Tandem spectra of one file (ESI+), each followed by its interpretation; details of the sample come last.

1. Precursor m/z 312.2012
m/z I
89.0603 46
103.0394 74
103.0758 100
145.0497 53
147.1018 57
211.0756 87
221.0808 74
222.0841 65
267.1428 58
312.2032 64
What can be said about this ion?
Tentative composition C13H30NO7+. A better scan would help confirm this. Eluted at 1.8 min.

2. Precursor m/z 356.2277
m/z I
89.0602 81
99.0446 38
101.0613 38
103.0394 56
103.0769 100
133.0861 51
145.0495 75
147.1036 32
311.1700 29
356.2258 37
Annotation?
Tentative composition C15H34NO8+. A better scan would help confirm this. Estimated probability 0.81. Eluted at 2.1 min.
Annotated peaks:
  89.0602: C4H9O2+
  99.0446: C5H7O2+
  103.0394: C4H7O3+
  133.0861: C6H13O3+
  145.0495: C6H9O4+
  311.1700: C13H27O8+ (C2H7N lost)
  356.2258: C15H34NO8+ (precursor)

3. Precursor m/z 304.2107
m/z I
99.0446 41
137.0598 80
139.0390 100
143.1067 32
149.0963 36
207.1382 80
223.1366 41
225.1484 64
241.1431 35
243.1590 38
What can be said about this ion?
Tentative composition C15H30NO5+. A better scan would help confirm this. Estimated probability 0.72. Eluted at 2.1 min.
Annotated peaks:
  99.0446: C5H7O2+
  137.0598: C8H9O2+
  139.0390: C7H7O3+
  143.1067: C8H15O2+
  207.1382: C13H19O2+ (C2H11NO3 lost)
  225.1484: C13H21O3+ (C2H9NO2 lost)
  241.1431: C13H21O4+ (C2H9NO lost)
  243.1590: C13H23O4+ (C2H7NO lost)

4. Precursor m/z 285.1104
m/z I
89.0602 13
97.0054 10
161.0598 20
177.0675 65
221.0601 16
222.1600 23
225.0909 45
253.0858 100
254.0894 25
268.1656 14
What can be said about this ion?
Precursor loses CH4O to 253.0858. Fragments with one fitting formula: 89.0602 C4H9O2+. Eluted at 1.7 min.

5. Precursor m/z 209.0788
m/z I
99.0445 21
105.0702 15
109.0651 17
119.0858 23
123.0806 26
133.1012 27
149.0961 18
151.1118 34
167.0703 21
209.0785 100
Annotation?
Fragments with one fitting formula: 109.0651 C7H9O+, 99.0445 C5H7O2+. Eluted at 2.1 min.

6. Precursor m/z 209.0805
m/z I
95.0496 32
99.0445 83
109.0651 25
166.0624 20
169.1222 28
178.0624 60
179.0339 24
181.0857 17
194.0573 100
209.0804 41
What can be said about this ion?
Likely formula C11H12O4 ([M+H]+, ion C11H13O4+). Estimated probability 0.82. Eluted at 1.8 min.
Annotated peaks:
  95.0496: C6H7O+
  99.0445: C5H7O2+
  109.0651: C7H9O+
  166.0624: C9H10O3+•
  178.0624: C10H10O3+•
  179.0339: C9H7O4+ (C2H6 lost)
  181.0857: C10H13O3+ (CO lost)
  194.0573: C10H10O4+•
  209.0804: C11H13O4+ (precursor)
Ranked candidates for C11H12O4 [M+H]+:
  21% 4,6,7-trimethoxy-1-benzofuran, COc1cc(OC)c2ccoc2c1OC
  4% 4,5,7-trimethoxy-2-benzofuran, COc1cc(OC)c2cocc2c1OC
  4% 4,5,6-trimethoxy-1-benzofuran, COc1cc2occc2c(OC)c1OC
  71% other

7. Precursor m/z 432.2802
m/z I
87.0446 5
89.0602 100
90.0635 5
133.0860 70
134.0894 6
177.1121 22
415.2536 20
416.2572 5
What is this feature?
[M+NH4]+ of C18H38O10, probably Nonaethylene glycol, OCCOCCOCCOCCOCCOCCOCCOCCOCCO. Likely class: Organooxygen compounds. Estimated probability 0.88. Eluted at 2.1 min.
Annotated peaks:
  87.0446: C4H7O2+
  89.0602: C4H9O2+ (*CCOCCO)
  133.0860: C6H13O3+ (*CCOCCOCCO)
  177.1121: C8H17O4+ (*CCOCCOCCOCCO)
  415.2536: C18H39O10+ (NH3 lost)
Ranked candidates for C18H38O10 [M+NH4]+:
  88% Nonaethylene glycol, OCCOCCOCCOCCOCCOCCOCCOCCOCCO
  12% other

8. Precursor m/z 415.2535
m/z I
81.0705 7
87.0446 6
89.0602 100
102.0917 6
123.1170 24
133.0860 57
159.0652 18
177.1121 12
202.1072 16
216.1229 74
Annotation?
[M+H]+ of C18H38O10, probably Nonaethylene glycol, OCCOCCOCCOCCOCCOCCOCCOCCOCCO. Estimated probability 0.86. Eluted at 2.1 min.
Annotated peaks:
  81.0705: C6H9+
  87.0446: C4H7O2+
  89.0602: C4H9O2+ (*CCOCCO)
  123.1170: C9H15+
  133.0860: C6H13O3+ (*CCOCCOCCO)
  159.0652: C7H11O4+
  177.1121: C8H17O4+ (*CCOCCOCCOCCO)
Ranked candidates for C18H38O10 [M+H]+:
  86% Nonaethylene glycol, OCCOCCOCCOCCOCCOCCOCCOCCOCCO
  14% other

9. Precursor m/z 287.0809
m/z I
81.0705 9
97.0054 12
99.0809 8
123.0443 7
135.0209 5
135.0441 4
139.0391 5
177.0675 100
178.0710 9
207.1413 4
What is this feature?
Tentatively CCC1(COP(C)(=O)OC)COP(C)(=O)OC1 or a related isomer (C9H20O6P2, [M+H]+). Estimated probability 0.51. Eluted at 2.0 min.
Annotated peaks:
  81.0705: C6H9+
  97.0054: CH6O3P+
  99.0809: C6H11O+
  123.0443: C7H7O2+
  135.0209: C4H8O3P+
  135.0441: C8H7O2+
  139.0391: C7H7O3+
  177.0675: C7H14O3P+
Ranked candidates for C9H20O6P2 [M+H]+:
  38% CCC1(COP(C)(=O)OC)COP(C)(=O)OC1
  6% COP1(=O)OC(C)(P(=O)(OC)OC)CC1(C)C
  56% other

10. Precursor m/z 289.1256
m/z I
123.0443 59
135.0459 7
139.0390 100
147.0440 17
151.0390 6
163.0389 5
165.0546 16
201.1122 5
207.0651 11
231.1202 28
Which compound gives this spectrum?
Tentative formulas, best first: C11H22NaO7+ 0.17. Fragments with one fitting formula: 123.0443 C7H7O2+. Eluted at 1.9 min.

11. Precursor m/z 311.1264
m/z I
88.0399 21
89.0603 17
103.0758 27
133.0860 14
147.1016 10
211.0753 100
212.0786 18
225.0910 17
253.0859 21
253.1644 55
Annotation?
Tentative composition C19H19O4+. This spectrum alone may not be enough to confirm it. Estimated probability 0.55. Eluted at 1.9 min.
Annotated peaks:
  103.0758: C5H11O2+
  211.0753: C14H11O2+
  225.0910: C15H13O2+ (C4H6O2 lost)
  253.0859: C16H13O3+ (C3H6O lost)

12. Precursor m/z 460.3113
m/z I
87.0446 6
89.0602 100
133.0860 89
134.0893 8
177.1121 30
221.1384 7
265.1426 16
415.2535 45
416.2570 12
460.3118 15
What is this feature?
[M+NH4]+ of C20H42O10; best candidate, uncertain: PEG-10EO, CCOCCOCCOCCOCCOCCOCCOCCOCCOCCO. Estimated probability 0.55. Eluted at 2.1 min.
Annotated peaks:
  87.0446: C4H7O2+
  89.0602: C4H9O2+
  133.0860: C6H13O3+
  177.1121: C8H17O4+
  221.1384: C10H21O5+
  415.2535: C18H39O10+ (C2H7N lost)
  460.3118: C20H46NO10+ (precursor)
Ranked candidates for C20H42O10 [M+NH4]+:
  55% PEG-10EO, CCOCCOCCOCCOCCOCCOCCOCCOCCOCCO
  45% other

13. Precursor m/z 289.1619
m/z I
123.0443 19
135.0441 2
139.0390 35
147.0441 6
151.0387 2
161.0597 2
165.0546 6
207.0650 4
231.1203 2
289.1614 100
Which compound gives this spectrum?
The ion is C12H26NaO6+. This ion alone may not settle the call. Eluted at 1.9 min.

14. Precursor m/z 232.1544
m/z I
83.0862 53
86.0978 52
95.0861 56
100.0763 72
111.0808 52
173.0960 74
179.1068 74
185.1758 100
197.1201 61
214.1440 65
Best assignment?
The ion is C11H22NO4+. Much of the strong signal is not assigned to this ion. Eluted at 2.1 min.

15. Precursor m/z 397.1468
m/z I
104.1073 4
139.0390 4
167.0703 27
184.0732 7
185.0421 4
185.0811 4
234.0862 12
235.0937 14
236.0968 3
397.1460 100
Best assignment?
Likely formula C17H26O9 ([M+Na]+, ion C17H26NaO9+). Estimated probability 0.77. Eluted at 1.8 min.
Annotated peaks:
  139.0390: C7H7O3+
  167.0703: C9H11O3+
  184.0732: C9H12O4+•
  185.0421: C6H10NaO5+
  185.0811: C9H13O4+
  234.0862: C11H15NaO4+•
  235.0937: C11H16NaO4+
  397.1460: C17H26NaO9+ (precursor)
Ranked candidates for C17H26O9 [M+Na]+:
  25% Dihydrosyringin, COc1cc(CCCO)cc(OC)c1OC1OC(CO)C(O)C(O)C1O
  75% other

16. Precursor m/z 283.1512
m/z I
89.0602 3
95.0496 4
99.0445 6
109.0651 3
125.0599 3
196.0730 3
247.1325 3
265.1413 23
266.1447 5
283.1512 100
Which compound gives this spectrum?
Likely formula C13H24O5 ([M+Na]+, ion C13H24NaO5+). Estimated probability 0.84. Eluted at 2.0 min.
Annotated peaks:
  89.0602: C4H9O2+
  95.0496: C6H7O+
  99.0445: C5H7O2+
  109.0651: C7H9O+
  125.0599: C7H9O2+
  265.1413: C13H22NaO4+ (H2O lost)
  283.1512: C13H24NaO5+ (precursor)

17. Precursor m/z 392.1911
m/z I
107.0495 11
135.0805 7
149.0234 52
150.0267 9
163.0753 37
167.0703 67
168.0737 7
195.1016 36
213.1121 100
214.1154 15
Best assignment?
Tentatively Dihydrosyringin, COc1cc(CCCO)cc(OC)c1OC1OC(CO)C(O)C(O)C1O or a related isomer (C17H26O9, [M+NH4]+). Estimated probability 0.62. Eluted at 1.8 min.
Annotated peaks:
  107.0495: C7H7O+
  149.0234: C8H5O3+
  163.0753: C10H11O2+
  167.0703: C9H11O3+
  195.1016: C11H15O3+
  213.1121: C11H17O4+
Ranked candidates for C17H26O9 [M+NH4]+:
  62% Dihydrosyringin, COc1cc(CCCO)cc(OC)c1OC1OC(CO)C(O)C(O)C1O
  38% other

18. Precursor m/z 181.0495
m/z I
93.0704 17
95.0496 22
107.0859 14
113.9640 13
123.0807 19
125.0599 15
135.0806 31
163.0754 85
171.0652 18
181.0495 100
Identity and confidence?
The ion is C9H9O4+. Eluted at 2.1 min.

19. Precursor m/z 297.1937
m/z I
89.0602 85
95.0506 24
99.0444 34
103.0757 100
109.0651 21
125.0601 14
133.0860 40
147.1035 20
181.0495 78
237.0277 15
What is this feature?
Fragments with one fitting formula: 133.0860 C6H13O3+, 109.0651 C7H9O+, 103.0757 C5H11O2+, 89.0602 C4H9O2+. Eluted at 2.2 min.

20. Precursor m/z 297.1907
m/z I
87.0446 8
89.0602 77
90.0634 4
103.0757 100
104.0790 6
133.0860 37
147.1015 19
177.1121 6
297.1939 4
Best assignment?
[M+H]+ of C13H28O7, probably hexaethylene glycol monomethyl ether, COCCOCCOCCOCCOCCOCCO. Estimated probability 0.76. Eluted at 2.0 min.
Annotated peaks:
  87.0446: C4H7O2+
  89.0602: C4H9O2+
  103.0757: C5H11O2+ (*CCOCCOC)
  133.0860: C6H13O3+
  147.1015: C7H15O3+ (*CCOCCOCCOC)
  177.1121: C8H17O4+
  297.1939: C13H29O7+ (precursor)
Ranked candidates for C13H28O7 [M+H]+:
  76% hexaethylene glycol monomethyl ether, COCCOCCOCCOCCOCCOCCO
  24% other

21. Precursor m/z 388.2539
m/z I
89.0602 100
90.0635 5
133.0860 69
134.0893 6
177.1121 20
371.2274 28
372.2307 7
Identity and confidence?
[M+NH4]+ of C16H34O9, probably Octaethylene glycol, OCCOCCOCCOCCOCCOCCOCCOCCO. Estimated probability 0.90. Eluted at 2.0 min.
Annotated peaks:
  89.0602: C4H9O2+ (*CCOCCO)
  133.0860: C6H13O3+ (*CCOCCOCCO)
  177.1121: C8H17O4+ (*CCOCCOCCOCCO)
  371.2274: C16H35O9+ (NH3 lost)
Ranked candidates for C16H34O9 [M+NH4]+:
  90% Octaethylene glycol, OCCOCCOCCOCCOCCOCCOCCOCCO
  10% other

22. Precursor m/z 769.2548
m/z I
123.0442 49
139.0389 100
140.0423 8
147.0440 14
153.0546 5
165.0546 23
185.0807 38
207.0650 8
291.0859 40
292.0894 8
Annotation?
Tentative composition C35H45O19+. Estimated probability 0.67. Eluted at 1.8 min.
Annotated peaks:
  123.0442: C7H7O2+
  139.0389: C7H7O3+
  147.0440: C9H7O2+
  153.0546: C8H9O3+
  165.0546: C9H9O3+
  185.0807: C9H13O4+
  207.0650: C11H11O4+
  291.0859: C15H15O6+

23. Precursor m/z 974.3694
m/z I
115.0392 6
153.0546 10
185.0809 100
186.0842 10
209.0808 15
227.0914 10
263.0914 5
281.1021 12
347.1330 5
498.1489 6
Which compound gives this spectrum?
Tentative composition C40H64NO26+. Estimated probability 0.67. Eluted at 1.8 min.
Annotated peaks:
  115.0392: C5H7O3+
  153.0546: C8H9O3+
  185.0809: C9H13O4+
  209.0808: C11H13O4+
  227.0914: C11H15O5+
  263.0914: C14H15O5+
  281.1021: C14H17O6+
  347.1330: C15H23O9+
  498.1489: C36H20NO2+

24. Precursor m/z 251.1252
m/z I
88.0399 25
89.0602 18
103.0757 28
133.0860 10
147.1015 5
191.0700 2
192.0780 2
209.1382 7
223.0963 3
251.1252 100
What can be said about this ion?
Likely formula C12H20O4 ([M+Na]+, ion C12H20NaO4+). A better scan would help confirm this. Estimated probability 0.76. Eluted at 1.7 min.
Annotated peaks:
  89.0602: C4H9O2+
  103.0757: C5H11O2+
  133.0860: C6H13O3+
  147.1015: C7H15O3+
  251.1252: C12H20NaO4+ (precursor)

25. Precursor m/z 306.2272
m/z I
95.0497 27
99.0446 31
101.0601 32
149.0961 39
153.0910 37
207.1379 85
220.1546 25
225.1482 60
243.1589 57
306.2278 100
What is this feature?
Tentative composition C15H32NO5+. A better scan would help confirm this. Estimated probability 0.79. Eluted at 2.1 min.
Annotated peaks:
  95.0497: C6H7O+
  99.0446: C5H7O2+
  101.0601: C5H9O2+
  153.0910: C9H13O2+
  207.1379: C13H19O2+ (C2H13NO3 lost)
  220.1546: C10H22NO4+ (C5H10O lost)
  225.1482: C13H21O3+ (C2H11NO2 lost)
  243.1589: C13H23O4+ (C2H9NO lost)
  306.2278: C15H32NO5+ (precursor)

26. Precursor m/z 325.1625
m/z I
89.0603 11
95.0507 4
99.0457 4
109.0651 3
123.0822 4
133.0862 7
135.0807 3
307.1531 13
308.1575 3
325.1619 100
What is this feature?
Tentative composition C15H26NaO6+. Estimated probability 0.56. Eluted at 2.0 min.
Annotated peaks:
  89.0603: C4H9O2+
  109.0651: C7H9O+
  133.0862: C6H13O3+
  307.1531: C15H24NaO5+ (H2O lost)
  325.1619: C15H26NaO6+ (precursor)

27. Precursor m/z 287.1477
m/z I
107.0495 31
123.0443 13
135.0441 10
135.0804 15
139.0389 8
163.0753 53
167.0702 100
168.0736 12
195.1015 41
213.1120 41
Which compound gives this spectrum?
Likely formula C14H22O6 ([M+H]+, ion C14H23O6+). Estimated probability 0.88. Eluted at 2.0 min.
Annotated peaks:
  107.0495: C7H7O+
  123.0443: C7H7O2+
  135.0441: C8H7O2+
  139.0389: C7H7O3+
  167.0702: C9H11O3+
  195.1015: C11H15O3+ (C3H8O3 lost)
  213.1120: C11H17O4+ (C3H6O2 lost)
Ranked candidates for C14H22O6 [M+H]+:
  14% COc1cc(CCCO)cc(OC)c1OC(CO)CO
  86% other

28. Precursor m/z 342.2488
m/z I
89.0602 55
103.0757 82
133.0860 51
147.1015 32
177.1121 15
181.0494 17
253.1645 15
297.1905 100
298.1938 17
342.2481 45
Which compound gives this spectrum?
Likely formula C15H32O7 ([M+NH4]+, ion C15H36NO7+). A better scan would help confirm this. Estimated probability 0.74. Eluted at 2.0 min.
Annotated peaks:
  89.0602: C4H9O2+
  103.0757: C5H11O2+
  133.0860: C6H13O3+
  147.1015: C7H15O3+
  177.1121: C8H17O4+
  253.1645: C11H25O6+ (C4H11NO lost)
  297.1905: C13H29O7+ (C2H7N lost)
  342.2481: C15H36NO7+ (precursor)

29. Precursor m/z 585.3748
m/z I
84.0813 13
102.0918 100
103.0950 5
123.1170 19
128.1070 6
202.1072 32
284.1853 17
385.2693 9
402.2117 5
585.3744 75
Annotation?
Tentative composition C30H53N2O9+. Estimated probability 0.69. Eluted at 1.9 min.
Annotated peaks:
  84.0813: C5H10N+
  102.0918: C5H12NO+
  123.1170: C9H15+
  128.1070: C7H14NO+
  202.1072: C9H16NO4+
  284.1853: C15H26NO4+
  385.2693: C20H37N2O5+
  402.2117: C19H32NO8+
  585.3744: C30H53N2O9+ (precursor)
Ranked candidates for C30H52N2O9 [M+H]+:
  10% CC1(C)CC(OC(=O)CCC(=O)OC2CC(C)(C)N(CCOC(=O)CCC(=O)O)C(C)(C)C2)CC(C)(C)N1CCO (in silico)
  90% other

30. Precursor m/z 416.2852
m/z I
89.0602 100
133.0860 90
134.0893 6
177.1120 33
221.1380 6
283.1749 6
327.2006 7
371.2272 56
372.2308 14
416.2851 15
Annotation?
Likely formula C18H38O9 ([M+NH4]+, ion C18H42NO9+). Estimated probability 0.84. Eluted at 2.0 min.
Annotated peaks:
  89.0602: C4H9O2+
  133.0860: C6H13O3+
  177.1120: C8H17O4+
  221.1380: C10H21O5+
  283.1749: C12H27O7+
  327.2006: C14H31O8+ (C4H11NO lost)
  371.2272: C16H35O9+ (C2H7N lost)
  416.2851: C18H42NO9+ (precursor)
Ranked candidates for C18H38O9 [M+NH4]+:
  41% 3,6,9,12,15,18,21,24-octaoxahexacosan-1-ol, CCOCCOCCOCCOCCOCCOCCOCCOCCO
  59% other

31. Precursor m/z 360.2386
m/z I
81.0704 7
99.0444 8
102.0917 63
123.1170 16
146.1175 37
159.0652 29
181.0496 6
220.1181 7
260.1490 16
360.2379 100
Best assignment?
Likely formula C18H33NO6 ([M+H]+, ion C18H34NO6+). A better scan would help confirm this. Estimated probability 0.87. Eluted at 2.0 min.
Annotated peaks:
  81.0704: C6H9+
  99.0444: C5H7O2+
  102.0917: C5H12NO+
  123.1170: C9H15+
  146.1175: C7H16NO2+
  159.0652: C7H11O4+
  181.0496: C9H9O4+
  220.1181: C9H18NO5+
  260.1490: C12H22NO5+
  360.2379: C18H34NO6+ (precursor)
Ranked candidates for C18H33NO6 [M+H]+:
  10% COC(=O)CCC(=O)OCCOCCN1C(C)(C)CC(O)CC1(C)C (in silico)
  6% COC(=O)CCC(=O)OC1CC(C)(C)N(OCC(C)(C)O)C(C)(C)C1
  84% other

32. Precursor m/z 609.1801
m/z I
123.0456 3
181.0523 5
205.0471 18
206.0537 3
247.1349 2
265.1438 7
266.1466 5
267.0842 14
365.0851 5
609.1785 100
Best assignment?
Likely formula C26H34O15 ([M+Na]+, ion C26H34NaO15+). Likely class: Tannins. A better scan would help confirm this. Estimated probability 0.88. Eluted at 2.1 min.
Annotated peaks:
  205.0471: C9H10NaO4+
  265.1438: C15H21O4+
  267.0842: C11H16NaO6+
  365.0851: C15H18NaO9+
  609.1785: C26H34NaO15+ (precursor)
Ranked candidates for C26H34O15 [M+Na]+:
  18% COc1cc(C(=O)OCC2OC(OC(CO)C(O)c3cc(OC)c(O)c(OC)c3)C(O)C(O)C2O)cc(OC)c1O
  12% COc1cc(C(=O)OCC2OC(Oc3c(OC)cc(C(O)C(O)CO)cc3OC)C(O)C(O)C2O)cc(OC)c1O (in silico)
  70% other

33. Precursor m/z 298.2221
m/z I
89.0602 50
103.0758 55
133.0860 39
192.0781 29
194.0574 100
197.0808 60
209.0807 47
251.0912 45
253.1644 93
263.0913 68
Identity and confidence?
Tentative composition C13H32NO6+. A better scan would help confirm this. Much of the strong signal is not assigned to this ion. Eluted at 1.8 min.

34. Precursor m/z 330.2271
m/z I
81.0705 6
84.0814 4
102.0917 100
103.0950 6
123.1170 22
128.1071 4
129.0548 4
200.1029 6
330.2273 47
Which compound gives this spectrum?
Likely formula C17H31NO5 ([M+H]+, ion C17H32NO5+). Estimated probability 0.89. Eluted at 2.2 min.
Annotated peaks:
  81.0705: C6H9+
  84.0814: C5H10N+
  102.0917: C5H12NO+
  123.1170: C9H15+
  128.1071: C7H14NO+
  129.0548: C6H9O3+
  330.2273: C17H32NO5+ (precursor)
Ranked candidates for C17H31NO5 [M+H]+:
  20% CCOC(=O)CCC(=O)OC1CC(C)(C)N(CCO)C(C)(C)C1 (in silico)
  3% CCOC(=O)CCC(=O)OC(C)N1C(C)(C)CC(O)CC1(C)C
  77% other

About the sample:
Listed for the study as a whole: Homo sapiens, environmental samples
Mass spectrometer: Orbitrap (Q-Exactive)
Preparation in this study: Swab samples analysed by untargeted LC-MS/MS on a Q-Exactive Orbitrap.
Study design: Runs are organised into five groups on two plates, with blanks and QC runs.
Material: swab
